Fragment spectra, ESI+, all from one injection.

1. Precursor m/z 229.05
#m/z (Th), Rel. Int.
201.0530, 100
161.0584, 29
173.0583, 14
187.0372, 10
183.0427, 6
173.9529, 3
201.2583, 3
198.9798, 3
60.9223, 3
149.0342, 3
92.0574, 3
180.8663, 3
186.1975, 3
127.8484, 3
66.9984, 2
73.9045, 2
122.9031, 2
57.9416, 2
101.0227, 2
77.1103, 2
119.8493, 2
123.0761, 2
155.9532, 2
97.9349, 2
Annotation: No formula scored well. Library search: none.

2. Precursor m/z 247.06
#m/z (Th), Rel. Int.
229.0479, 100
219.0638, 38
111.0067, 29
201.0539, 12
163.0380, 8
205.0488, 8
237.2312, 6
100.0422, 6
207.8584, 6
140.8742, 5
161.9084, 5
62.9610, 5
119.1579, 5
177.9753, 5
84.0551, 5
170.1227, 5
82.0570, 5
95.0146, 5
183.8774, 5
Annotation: No formula scored well. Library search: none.

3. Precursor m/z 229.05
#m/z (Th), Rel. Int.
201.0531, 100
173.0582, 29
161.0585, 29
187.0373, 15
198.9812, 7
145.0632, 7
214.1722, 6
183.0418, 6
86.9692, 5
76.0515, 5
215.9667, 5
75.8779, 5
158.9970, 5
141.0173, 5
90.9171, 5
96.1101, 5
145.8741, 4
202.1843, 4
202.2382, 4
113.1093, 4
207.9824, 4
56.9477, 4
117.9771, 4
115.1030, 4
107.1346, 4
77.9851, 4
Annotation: No formula scored well. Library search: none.

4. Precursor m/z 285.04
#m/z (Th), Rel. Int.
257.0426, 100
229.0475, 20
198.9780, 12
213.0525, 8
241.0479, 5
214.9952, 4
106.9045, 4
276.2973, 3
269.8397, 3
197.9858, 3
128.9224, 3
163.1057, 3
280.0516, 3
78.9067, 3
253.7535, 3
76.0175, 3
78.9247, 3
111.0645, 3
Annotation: No formula scored well. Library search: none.

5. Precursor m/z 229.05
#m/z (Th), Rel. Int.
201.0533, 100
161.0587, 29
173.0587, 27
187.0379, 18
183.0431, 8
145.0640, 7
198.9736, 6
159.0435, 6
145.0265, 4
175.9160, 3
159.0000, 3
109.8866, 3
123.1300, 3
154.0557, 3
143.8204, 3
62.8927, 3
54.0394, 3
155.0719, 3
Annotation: No formula scored well. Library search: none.

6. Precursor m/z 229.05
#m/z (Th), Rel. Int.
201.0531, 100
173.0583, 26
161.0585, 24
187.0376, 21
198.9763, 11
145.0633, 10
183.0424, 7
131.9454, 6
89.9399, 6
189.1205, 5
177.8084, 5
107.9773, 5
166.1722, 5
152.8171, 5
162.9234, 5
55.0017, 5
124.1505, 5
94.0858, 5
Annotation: No formula scored well. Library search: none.

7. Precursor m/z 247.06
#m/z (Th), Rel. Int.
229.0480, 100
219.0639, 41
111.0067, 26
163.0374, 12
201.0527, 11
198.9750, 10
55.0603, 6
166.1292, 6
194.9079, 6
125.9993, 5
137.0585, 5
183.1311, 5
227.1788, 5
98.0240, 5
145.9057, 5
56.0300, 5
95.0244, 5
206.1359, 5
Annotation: No formula scored well. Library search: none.

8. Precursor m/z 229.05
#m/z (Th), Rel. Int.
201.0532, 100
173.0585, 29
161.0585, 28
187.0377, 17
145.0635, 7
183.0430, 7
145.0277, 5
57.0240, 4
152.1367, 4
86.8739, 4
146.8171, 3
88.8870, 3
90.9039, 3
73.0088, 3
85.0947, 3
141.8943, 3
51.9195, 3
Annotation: No formula scored well. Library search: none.

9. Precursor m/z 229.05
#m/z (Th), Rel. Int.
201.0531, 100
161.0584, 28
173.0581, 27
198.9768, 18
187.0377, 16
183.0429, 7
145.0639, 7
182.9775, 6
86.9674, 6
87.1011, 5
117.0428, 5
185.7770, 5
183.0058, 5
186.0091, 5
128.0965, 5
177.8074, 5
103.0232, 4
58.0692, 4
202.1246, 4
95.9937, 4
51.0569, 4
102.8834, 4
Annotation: No formula scored well. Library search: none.

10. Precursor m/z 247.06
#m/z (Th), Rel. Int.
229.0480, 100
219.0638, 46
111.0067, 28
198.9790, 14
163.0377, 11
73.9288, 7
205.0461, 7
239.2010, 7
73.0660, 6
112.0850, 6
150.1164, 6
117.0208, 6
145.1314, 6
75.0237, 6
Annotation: No formula scored well. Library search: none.

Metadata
Mass spectrometer: LTQ Orbitrap
Material: polyphenol standard compound
Run type: standard
Extract: 75% methanol with 0.1% formic acid
Study: MSn study of polyphenol standards
Repository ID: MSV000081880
